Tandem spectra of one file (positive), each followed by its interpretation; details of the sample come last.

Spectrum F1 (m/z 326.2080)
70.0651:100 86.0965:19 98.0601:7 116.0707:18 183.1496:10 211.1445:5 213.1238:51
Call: [M+H]+ of C16H27N3O4; a weak lead is Ile-Pro-Pro, CCC(C)C(N)C(=O)N1CCCC1C(=O)N1CCCC1C(=O)O or something close to it. RT = 2.0 min.
Chance of each structure for C16H27N3O4 [M+H]+: Ile-Pro-Pro, CCC(C)C(N)C(=O)N1CCCC1C(=O)N1CCCC1C(=O)O: 0.57; Leu-Pro-Pro, CC(C)CC(N)C(=O)N1CCCC1C(=O)N1CCCC1C(=O)O: 0.13; something else: 0.30
Assigned peaks: m/z 70.0651 C4H8N+; m/z 86.0965 C5H12N+; m/z 98.0601 C5H8NO+; m/z 116.0707 C5H10NO2+; m/z 183.1496 C10H19N2O+; m/z 211.1445 C11H19N2O2+; m/z 213.1238 C10H17N2O3+

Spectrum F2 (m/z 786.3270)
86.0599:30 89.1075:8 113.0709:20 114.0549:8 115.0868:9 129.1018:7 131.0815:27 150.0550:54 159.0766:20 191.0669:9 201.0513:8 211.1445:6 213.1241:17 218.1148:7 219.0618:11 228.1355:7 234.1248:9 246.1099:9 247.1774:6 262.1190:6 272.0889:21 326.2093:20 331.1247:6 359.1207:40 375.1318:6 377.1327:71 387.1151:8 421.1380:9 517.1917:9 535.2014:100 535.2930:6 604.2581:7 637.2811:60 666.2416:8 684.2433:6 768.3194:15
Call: Small ions: 159.0766 C6H11N2O3+, 131.0815 C5H11N2O2+, 115.0868 C5H11N2O+, 114.0549 C5H8NO2+, 113.0709 C5H9N2O+, 89.1075 C4H13N2+, 86.0599 C4H8NO+. RT = 2.1 min

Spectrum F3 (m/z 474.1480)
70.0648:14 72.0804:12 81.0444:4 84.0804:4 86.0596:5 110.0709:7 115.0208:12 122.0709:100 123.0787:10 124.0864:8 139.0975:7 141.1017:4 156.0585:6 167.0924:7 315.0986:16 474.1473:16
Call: Small ions: 139.0975 C6H11N4+, 124.0864 C6H10N3+, 122.0709 C6H8N3+, 110.0709 C5H8N3+, 86.0596 C4H8NO+, 72.0804 C4H10N+, 70.0648 C4H8N+. RT = 2.1 min

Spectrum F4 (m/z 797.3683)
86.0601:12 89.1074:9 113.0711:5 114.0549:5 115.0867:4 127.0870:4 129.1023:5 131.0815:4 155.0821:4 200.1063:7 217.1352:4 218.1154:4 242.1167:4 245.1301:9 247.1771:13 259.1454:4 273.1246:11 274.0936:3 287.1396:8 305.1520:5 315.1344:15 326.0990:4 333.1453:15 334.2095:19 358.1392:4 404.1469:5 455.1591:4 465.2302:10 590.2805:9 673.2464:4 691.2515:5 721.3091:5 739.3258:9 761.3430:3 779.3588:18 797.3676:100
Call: Precursor loses H2O to 779.3588. Small ions: 155.0821 C7H11N2O2+, 131.0815 C5H11N2O2+, 129.1023 C6H13N2O+, 127.0870 C6H11N2O+, 115.0867 C5H11N2O+, 114.0549 C5H8NO2+, 113.0711 C5H9N2O+, 89.1074 C4H13N2+, 86.0601 C4H8NO+. RT = 2.1 min

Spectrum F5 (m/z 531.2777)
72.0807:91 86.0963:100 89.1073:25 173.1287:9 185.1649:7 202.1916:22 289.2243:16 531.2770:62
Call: Likely formula C22H38N6O9 ([M+H]+, ion C22H39N6O9+). A better scan would help confirm this. RT = 2.1 min.
Assigned peaks: m/z 72.0807 C4H10N+; m/z 86.0963 C5H12N+; m/z 89.1073 C4H13N2+; m/z 173.1287 C8H17N2O2+; m/z 185.1649 C10H21N2O+; m/z 202.1916 C10H24N3O+; m/z 289.2243 C13H29N4O3+; m/z 531.2770 precursor

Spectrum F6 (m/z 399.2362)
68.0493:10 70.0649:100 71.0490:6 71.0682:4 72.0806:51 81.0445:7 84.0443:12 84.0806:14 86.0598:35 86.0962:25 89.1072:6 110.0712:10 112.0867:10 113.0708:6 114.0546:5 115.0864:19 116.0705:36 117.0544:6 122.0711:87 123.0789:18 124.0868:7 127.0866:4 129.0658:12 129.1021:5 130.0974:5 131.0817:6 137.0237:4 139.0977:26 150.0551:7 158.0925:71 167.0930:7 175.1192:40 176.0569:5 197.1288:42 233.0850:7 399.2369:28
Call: Best ion formula, uncertain: C17H31N6O5+. A better scan would help confirm this. RT = 2.2 min.
Chance of each structure for C17H30N6O5 [M+H]+: CC(C)CC(NC(=O)C1CCCN1)C(=O)NC(CC(N)=O)C(=O)NCC(N)=O (in silico): 0.13; something else: 0.87
Assigned peaks: m/z 68.0493 C4H6N+; m/z 70.0649 C4H8N+; m/z 71.0490 C4H7O+; m/z 72.0806 C4H10N+; m/z 81.0445 C4H5N2+; m/z 84.0443 C4H6NO+; m/z 84.0806 C5H10N+; m/z 86.0598 C4H8NO+; m/z 86.0962 C5H12N+; m/z 89.1072 C4H13N2+; m/z 110.0712 C5H8N3+; m/z 112.0867 C5H10N3+; m/z 113.0708 C5H9N2O+; m/z 114.0546 C5H8NO2+; m/z 115.0864 C5H11N2O+; m/z 116.0705 C5H10NO2+; m/z 117.0544 C5H9O3+; m/z 122.0711 C6H8N3+; m/z 123.0789 C6H9N3+•; m/z 124.0868 C6H10N3+; m/z 127.0866 C6H11N2O+; m/z 129.0658 C5H9N2O2+; m/z 129.1021 C6H13N2O+; m/z 130.0974 C5H12N3O+; m/z 131.0817 C5H11N2O2+; m/z 137.0237 C7H5O3+; m/z 139.0977 C6H11N4+; m/z 150.0551 C8H8NO2+; m/z 158.0925 C6H12N3O2+; m/z 167.0930 C7H11N4O+; m/z 175.1192 C6H15N4O2+; m/z 176.0569 C7H6N5O+; m/z 197.1288 C10H17N2O2+; m/z 399.2369 precursor

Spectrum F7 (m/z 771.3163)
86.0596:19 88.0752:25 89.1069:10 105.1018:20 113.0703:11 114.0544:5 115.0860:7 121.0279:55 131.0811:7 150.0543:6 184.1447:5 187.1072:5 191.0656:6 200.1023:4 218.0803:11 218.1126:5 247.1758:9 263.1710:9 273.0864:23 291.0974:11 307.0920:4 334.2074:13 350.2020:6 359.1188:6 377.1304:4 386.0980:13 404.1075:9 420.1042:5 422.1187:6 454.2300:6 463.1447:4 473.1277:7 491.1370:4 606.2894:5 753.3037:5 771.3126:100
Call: Small ions: 131.0811 C5H11N2O2+, 115.0860 C5H11N2O+, 114.0544 C5H8NO2+, 113.0703 C5H9N2O+, 105.1018 C4H13N2O+, 89.1069 C4H13N2+, 88.0752 C4H10NO+, 86.0596 C4H8NO+. RT = 2.2 min

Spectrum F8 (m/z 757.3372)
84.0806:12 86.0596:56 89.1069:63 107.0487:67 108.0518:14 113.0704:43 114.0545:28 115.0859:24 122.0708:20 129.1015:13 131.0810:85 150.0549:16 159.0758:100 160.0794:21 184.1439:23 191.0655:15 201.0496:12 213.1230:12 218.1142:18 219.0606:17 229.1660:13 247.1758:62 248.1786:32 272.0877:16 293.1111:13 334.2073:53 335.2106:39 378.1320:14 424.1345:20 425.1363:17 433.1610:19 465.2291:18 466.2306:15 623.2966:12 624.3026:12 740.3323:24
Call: Small ions: 159.0758 C6H11N2O3+, 131.0810 C5H11N2O2+, 122.0708 C6H8N3+, 114.0545 C5H8NO2+, 113.0704 C5H9N2O+, 89.1069 C4H13N2+, 86.0596 C4H8NO+, 84.0806 C5H10N+. RT = 2.2 min

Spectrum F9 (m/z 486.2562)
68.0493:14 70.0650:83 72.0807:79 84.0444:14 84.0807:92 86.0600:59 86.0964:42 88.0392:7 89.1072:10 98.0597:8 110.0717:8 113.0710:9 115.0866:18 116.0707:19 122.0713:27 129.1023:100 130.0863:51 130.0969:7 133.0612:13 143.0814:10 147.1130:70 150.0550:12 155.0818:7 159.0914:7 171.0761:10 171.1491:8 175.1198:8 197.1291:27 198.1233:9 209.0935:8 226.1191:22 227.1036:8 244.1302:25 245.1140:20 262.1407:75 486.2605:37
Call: Best ion formula, uncertain: C21H36N5O8+. A better scan would help confirm this. RT = 2.3 min.
Chance of each structure for C21H35N5O8 [M+H]+: CC(C)CC(NC(=O)C(CC(=O)O)NC(=O)C1CCC(=O)N1)C(=O)NC(CCCCN)C(=O)O (in silico): 0.10; CCC(C)C(NC(=O)C(CC(=O)O)NC(=O)C1CCC(=O)N1)C(=O)NC(CCCCN)C(=O)O (in silico): 0.03; something else: 0.87
Assigned peaks: m/z 68.0493 C4H6N+; m/z 70.0650 C4H8N+; m/z 72.0807 C4H10N+; m/z 84.0444 C4H6NO+; m/z 84.0807 C5H10N+; m/z 86.0600 C4H8NO+; m/z 86.0964 C5H12N+; m/z 88.0392 C3H6NO2+; m/z 89.1072 C4H13N2+; m/z 98.0597 C5H8NO+; m/z 110.0717 C5H8N3+; m/z 113.0710 C5H9N2O+; m/z 115.0866 C5H11N2O+; m/z 116.0707 C5H10NO2+; m/z 122.0713 C6H8N3+; m/z 129.1023 C6H13N2O+; m/z 130.0863 C6H12NO2+; m/z 130.0969 C5H12N3O+; m/z 133.0612 C4H9N2O3+; m/z 143.0814 C6H11N2O2+; m/z 147.1130 C6H15N2O2+; m/z 150.0550 C8H8NO2+; m/z 155.0818 C7H11N2O2+; m/z 159.0914 C10H11N2+; m/z 171.0761 C7H11N2O3+; m/z 171.1491 C9H19N2O+; m/z 175.1198 C6H15N4O2+; m/z 197.1291 C10H17N2O2+; m/z 198.1233 C9H16N3O2+; m/z 226.1191 C10H16N3O3+; m/z 227.1036 C10H15N2O4+; m/z 244.1302 C10H18N3O4+; m/z 245.1140 C10H17N2O5+; m/z 262.1407 C10H20N3O5+; m/z 486.2605 precursor

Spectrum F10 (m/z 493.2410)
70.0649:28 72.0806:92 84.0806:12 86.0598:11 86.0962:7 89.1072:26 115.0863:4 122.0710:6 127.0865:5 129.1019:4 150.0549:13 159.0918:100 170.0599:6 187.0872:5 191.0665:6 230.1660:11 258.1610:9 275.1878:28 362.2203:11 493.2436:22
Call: Small ions: 159.0918 C10H11N2+, 127.0865 C6H11N2O+, 122.0710 C6H8N3+, 89.1072 C4H13N2+, 86.0962 C5H12N+, 86.0598 C4H8NO+, 84.0806 C5H10N+, 72.0806 C4H10N+, 70.0649 C4H8N+. Formula candidates: C21H37N2O11+ (97% of fragment height). RT = 2.3 min

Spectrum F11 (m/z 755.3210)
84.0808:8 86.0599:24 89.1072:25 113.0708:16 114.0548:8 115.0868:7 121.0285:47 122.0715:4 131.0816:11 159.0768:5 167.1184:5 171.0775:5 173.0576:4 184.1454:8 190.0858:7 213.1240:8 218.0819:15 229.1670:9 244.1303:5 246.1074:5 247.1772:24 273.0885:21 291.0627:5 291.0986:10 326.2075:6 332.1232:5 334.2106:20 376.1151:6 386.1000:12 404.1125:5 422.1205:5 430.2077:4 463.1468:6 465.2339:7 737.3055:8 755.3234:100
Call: Small ions: 167.1184 C9H15N2O+, 159.0768 C6H11N2O3+, 131.0816 C5H11N2O2+, 122.0715 C6H8N3+, 115.0868 C5H11N2O+, 114.0548 C5H8NO2+, 113.0708 C5H9N2O+, 89.1072 C4H13N2+, 86.0599 C4H8NO+, 84.0808 C5H10N+. RT = 2.3 min

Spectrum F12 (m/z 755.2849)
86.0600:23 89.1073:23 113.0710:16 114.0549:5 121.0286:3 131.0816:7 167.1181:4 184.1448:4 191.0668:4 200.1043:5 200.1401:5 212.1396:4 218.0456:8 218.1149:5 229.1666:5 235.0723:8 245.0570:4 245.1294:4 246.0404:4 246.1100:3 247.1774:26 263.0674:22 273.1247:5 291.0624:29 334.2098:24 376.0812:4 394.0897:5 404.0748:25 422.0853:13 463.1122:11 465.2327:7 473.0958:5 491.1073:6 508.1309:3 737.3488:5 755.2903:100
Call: Small ions: 167.1181 C9H15N2O+, 131.0816 C5H11N2O2+, 114.0549 C5H8NO2+, 113.0710 C5H9N2O+, 89.1073 C4H13N2+, 86.0600 C4H8NO+. RT = 2.4 min

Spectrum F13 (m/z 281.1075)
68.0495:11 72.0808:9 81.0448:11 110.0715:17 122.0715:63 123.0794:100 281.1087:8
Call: Formula candidates: C12H17N4O2S+ (98% of fragment height). Top candidate: [M+H]+ of C12H16N4O2S. If C12H17N4O2S+: main product ions: 122.0715 C6H8N3+, 110.0715 C5H8N3+, 81.0448 C4H5N2+, 72.0808 C4H10N+, 68.0495 C4H6N+. RT = 2.5 min

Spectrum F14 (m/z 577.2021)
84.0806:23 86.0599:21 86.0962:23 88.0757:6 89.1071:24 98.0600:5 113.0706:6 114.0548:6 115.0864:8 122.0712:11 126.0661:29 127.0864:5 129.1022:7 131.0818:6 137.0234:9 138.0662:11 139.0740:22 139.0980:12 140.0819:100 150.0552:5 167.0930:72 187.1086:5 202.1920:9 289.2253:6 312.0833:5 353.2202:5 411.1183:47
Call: Small ions: 167.0930 C7H11N4O+, 140.0819 C6H10N3O+, 139.0980 C6H11N4+, 138.0662 C6H8N3O+, 131.0818 C5H11N2O2+, 129.1022 C6H13N2O+, 126.0661 C5H8N3O+, 122.0712 C6H8N3+, 115.0864 C5H11N2O+, 114.0548 C5H8NO2+, 113.0706 C5H9N2O+, 98.0600 C5H8NO+, 89.1071 C4H13N2+, 88.0757 C4H10NO+, 86.0962 C5H12N+, 86.0599 C4H8NO+, 84.0806 C5H10N+. RT = 2.5 min

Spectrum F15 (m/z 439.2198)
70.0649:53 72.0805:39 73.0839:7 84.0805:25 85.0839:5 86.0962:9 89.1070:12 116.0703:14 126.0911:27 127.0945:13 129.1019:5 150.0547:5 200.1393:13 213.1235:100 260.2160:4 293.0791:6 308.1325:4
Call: Best ion formula, uncertain: C20H31N4O7+. This ion alone may not settle the call. RT = 2.5 min.
Assigned peaks: m/z 70.0649 C4H8N+; m/z 72.0805 C4H10N+; m/z 84.0805 C5H10N+; m/z 86.0962 C5H12N+; m/z 89.1070 C4H13N2+; m/z 116.0703 C5H10NO2+; m/z 126.0911 C7H12NO+; m/z 129.1019 C6H13N2O+; m/z 150.0547 C8H8NO2+; m/z 200.1393 C9H18N3O2+; m/z 213.1235 C10H17N2O3+

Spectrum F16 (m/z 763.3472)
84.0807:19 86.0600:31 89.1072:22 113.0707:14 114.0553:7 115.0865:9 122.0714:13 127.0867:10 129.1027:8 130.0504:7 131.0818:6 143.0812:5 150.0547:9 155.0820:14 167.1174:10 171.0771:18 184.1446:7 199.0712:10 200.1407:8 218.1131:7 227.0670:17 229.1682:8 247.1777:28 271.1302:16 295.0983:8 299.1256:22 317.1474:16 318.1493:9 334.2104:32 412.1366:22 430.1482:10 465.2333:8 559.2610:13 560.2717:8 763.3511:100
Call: Small ions: 155.0820 C7H11N2O2+, 143.0812 C6H11N2O2+, 131.0818 C5H11N2O2+, 130.0504 C5H8NO3+, 129.1027 C6H13N2O+, 127.0867 C6H11N2O+, 122.0714 C6H8N3+, 115.0865 C5H11N2O+, 114.0553 C5H8NO2+, 113.0707 C5H9N2O+, 89.1072 C4H13N2+, 86.0600 C4H8NO+, 84.0807 C5H10N+. RT = 2.6 min

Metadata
Sample origin: Burkholderia
Acquired on: Orbitrap ID-X
Preparation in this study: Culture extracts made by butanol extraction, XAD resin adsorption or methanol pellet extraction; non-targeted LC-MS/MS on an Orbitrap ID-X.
Extract: XAD resin
Method: Orbitrap ID-X LC-MS/MS
Project: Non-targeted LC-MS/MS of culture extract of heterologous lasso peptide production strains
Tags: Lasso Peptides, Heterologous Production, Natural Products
